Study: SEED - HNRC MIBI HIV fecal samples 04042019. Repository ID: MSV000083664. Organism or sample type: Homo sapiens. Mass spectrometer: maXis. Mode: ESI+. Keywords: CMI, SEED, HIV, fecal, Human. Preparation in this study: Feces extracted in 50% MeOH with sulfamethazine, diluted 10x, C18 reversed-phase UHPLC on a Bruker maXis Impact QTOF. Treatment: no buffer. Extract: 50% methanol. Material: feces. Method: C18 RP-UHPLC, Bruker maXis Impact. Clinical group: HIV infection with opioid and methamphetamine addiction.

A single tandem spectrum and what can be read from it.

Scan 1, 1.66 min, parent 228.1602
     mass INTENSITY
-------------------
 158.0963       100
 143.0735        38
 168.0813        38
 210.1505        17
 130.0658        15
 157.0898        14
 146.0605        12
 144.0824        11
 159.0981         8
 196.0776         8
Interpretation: Losses from the precursor: H2O to 210.1505. Best ion formula, uncertain: C12H22NO3+.
